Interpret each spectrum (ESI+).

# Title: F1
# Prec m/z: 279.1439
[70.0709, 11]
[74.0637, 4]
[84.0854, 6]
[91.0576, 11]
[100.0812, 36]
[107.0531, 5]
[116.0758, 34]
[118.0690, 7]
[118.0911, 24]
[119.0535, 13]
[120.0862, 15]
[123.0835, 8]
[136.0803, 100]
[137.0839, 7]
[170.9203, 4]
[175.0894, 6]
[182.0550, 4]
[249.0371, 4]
Tentative composition C12H23O7+. The call may need more than this one scan. Much of the strong signal is not assigned to this ion. Retention time: 110 s.

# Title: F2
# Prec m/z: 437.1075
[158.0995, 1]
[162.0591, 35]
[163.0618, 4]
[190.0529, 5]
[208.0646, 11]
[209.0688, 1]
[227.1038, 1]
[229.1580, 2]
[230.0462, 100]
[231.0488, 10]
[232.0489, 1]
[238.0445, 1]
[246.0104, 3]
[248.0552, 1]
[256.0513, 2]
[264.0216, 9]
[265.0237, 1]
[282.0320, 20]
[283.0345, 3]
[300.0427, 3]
Candidate ion formulas, none certain: C16H25N2O8S2+, score 0.09. Retention time: 164 s.

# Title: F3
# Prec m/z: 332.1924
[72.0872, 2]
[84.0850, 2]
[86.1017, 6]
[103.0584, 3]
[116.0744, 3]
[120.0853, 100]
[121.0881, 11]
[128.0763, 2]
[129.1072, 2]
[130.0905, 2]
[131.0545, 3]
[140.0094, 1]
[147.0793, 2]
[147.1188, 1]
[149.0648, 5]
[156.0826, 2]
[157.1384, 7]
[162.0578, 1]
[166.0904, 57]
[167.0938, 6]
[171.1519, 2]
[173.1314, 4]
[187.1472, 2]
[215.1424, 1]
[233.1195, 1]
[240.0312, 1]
Candidate ion formulas, none certain: C16H30NO4S+, score 0.11. Retention time: 52 s.

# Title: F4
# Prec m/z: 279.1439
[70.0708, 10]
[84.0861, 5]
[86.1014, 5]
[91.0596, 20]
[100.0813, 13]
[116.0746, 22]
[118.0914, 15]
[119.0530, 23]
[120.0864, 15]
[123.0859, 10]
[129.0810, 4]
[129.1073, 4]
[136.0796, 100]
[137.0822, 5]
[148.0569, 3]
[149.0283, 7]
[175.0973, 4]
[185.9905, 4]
Tentative composition C12H23O7+. The call may need more than this one scan. Much of the strong signal is not assigned to this ion. Retention time: 100 s.

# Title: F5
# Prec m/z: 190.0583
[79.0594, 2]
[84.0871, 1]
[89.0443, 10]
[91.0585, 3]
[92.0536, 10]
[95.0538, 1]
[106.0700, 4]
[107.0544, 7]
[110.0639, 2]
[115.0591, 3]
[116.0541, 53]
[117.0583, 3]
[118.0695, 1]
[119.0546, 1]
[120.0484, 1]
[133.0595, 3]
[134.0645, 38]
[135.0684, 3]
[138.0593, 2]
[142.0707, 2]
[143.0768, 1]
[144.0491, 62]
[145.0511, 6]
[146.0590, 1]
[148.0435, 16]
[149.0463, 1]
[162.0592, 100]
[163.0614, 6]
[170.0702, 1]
Probably not a sample metabolite as such: aluminium adduct ion, AlC10H11O2+. Retention time: 161 s.

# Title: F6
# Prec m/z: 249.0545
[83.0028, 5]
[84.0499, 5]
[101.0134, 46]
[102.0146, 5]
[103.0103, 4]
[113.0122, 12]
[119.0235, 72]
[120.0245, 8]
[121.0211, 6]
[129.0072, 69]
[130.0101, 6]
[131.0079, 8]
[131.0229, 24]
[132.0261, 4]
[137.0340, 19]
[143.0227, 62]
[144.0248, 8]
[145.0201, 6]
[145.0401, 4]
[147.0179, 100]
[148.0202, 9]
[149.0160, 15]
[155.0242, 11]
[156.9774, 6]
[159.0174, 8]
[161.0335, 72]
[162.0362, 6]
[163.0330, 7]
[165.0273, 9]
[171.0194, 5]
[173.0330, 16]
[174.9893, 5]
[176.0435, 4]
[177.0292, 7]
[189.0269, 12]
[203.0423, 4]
Candidate ion formulas, none certain: C8H13N2O5S+, score 0.10. Retention time: 16 s.

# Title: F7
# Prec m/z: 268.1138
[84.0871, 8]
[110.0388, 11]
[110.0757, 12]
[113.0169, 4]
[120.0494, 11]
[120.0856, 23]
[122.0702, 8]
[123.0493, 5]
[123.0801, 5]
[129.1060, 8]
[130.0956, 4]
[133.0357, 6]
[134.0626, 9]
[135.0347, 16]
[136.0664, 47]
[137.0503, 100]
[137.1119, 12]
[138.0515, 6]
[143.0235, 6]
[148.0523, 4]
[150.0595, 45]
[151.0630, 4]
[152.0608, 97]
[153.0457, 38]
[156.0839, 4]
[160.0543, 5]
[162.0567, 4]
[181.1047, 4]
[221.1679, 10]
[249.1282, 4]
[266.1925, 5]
Candidate ion formulas, none certain: C12H18N3O2S+, score 0.10. Retention time: 44 s.

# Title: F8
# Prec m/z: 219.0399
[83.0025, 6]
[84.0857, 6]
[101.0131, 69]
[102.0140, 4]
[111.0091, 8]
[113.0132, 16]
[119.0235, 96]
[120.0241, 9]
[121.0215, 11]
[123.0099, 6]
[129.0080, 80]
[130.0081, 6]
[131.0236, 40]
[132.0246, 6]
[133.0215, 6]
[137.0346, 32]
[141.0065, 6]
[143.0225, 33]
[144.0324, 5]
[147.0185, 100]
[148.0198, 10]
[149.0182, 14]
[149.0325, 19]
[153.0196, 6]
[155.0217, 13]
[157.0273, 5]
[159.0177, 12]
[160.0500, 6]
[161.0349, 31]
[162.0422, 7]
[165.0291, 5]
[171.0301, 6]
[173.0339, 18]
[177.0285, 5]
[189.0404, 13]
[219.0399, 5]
Losses from the precursor: CH2O2 to 173.0339, C2H4O2 to 159.0177. Candidate ion formulas, none certain: C10H7N2O4+, score 0.66. Top candidate: [M+H]+ of C10H6N2O4. If C10H7N2O4+: main product ions: 165.0291 C7H5N2O3+, 161.0349 C8H5N2O2+, 153.0196 C7H5O4+, 137.0346 C6H5N2O2+, 111.0091 C5H3O3+. Retention time: 18 s.

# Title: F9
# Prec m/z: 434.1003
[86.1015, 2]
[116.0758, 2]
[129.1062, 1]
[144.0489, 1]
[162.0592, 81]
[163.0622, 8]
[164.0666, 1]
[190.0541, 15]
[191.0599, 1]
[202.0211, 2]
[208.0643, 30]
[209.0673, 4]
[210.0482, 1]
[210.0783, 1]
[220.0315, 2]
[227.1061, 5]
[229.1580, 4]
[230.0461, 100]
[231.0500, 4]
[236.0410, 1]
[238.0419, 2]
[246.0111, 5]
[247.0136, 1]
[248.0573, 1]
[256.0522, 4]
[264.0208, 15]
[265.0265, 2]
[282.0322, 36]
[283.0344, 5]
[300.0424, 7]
Candidate ion formulas, none certain: C15H21N3O10P+, score 0.09. Retention time: 163 s.

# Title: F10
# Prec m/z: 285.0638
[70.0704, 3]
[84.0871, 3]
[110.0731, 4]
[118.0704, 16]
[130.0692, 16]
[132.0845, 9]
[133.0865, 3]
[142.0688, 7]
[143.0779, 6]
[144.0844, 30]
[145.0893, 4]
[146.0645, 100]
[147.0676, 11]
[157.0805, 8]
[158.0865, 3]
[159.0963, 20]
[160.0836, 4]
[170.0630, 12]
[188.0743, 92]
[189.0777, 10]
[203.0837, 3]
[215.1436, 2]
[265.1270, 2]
Tentative composition C11H14N2O5P+. Much of the strong signal is not assigned to this ion. Retention time: 77 s.

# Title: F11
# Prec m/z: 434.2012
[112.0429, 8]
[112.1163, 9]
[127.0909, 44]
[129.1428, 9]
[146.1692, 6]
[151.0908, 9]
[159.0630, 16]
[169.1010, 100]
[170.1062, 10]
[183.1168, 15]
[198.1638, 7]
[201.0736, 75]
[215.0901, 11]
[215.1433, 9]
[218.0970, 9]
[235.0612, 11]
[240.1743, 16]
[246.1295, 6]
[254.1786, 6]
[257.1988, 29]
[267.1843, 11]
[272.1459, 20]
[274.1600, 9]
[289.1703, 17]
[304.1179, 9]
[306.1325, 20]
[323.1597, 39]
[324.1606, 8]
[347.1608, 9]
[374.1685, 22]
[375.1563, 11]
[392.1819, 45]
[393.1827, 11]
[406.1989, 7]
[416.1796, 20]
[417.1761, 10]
Losses from the precursor: NH3 to 417.1761, C6H10O5 to 272.1459. Retention time: 61 s.

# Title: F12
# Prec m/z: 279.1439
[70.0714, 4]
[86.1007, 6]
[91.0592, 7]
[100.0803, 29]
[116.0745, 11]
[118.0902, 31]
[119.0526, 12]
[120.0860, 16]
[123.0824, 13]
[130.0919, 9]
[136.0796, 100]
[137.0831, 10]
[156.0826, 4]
Tentative composition C12H23O7+. The call may need more than this one scan. Much of the strong signal is not assigned to this ion. Retention time: 96 s.

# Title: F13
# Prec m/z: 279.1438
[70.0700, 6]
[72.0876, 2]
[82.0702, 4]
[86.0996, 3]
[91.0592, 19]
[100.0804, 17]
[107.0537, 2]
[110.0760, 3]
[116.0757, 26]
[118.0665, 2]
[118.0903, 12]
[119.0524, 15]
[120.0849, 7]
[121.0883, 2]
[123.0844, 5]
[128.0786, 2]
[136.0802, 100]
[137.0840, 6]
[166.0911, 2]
Tentative composition C12H23O7+. The call may need more than this one scan. Much of the strong signal is not assigned to this ion. Retention time: 124 s.

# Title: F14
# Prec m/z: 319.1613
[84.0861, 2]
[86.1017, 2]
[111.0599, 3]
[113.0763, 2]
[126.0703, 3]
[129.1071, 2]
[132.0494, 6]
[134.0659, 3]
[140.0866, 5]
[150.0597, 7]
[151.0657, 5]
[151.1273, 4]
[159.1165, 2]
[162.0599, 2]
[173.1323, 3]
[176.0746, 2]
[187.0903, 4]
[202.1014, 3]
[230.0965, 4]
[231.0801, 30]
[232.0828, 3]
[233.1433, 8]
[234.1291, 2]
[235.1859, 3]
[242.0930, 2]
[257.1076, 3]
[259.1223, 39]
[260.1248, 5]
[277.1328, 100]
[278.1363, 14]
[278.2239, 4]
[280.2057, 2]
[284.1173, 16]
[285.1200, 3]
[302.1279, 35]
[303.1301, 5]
Reads as metal adduct ion. Retention time: 173 s.

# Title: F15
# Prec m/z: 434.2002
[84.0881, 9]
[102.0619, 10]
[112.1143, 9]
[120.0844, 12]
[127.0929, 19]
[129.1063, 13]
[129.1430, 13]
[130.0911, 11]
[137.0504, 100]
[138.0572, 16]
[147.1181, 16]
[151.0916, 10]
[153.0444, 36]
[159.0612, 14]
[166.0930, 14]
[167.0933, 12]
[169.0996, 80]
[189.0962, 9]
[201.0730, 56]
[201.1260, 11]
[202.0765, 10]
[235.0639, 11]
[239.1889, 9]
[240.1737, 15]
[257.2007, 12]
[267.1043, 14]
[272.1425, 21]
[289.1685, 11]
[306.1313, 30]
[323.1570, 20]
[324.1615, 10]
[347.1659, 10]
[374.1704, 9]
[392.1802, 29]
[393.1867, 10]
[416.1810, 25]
By mass alone: 147.1181 C11H15+, 112.1143 C7H14N+. Retention time: 42 s.

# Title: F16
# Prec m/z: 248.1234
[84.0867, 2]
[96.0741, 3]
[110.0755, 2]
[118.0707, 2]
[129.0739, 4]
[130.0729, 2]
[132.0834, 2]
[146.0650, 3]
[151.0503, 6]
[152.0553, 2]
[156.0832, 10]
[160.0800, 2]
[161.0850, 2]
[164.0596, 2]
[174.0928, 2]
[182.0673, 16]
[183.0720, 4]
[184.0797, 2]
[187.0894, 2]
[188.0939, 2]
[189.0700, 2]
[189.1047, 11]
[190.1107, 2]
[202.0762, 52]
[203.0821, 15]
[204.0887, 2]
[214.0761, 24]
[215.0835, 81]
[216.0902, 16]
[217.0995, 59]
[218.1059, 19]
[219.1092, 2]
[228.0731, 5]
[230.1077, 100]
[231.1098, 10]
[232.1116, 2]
Reads as metal adduct ion. Retention time: 154 s.

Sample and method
Sample origin: Mus musculus
Mass spectrometer: impact
Run details: infection phase: post; method: LC-MS C18 positive ESI, maXis Impact; material: feces; extract: 50% methanol; time: day 17 post-infection; health: Chagas disease (infected); treatment: Trypanosoma cruzi infection (CL+Luc); latitude and longitude as deposited: 32.84 N, 117.26 W
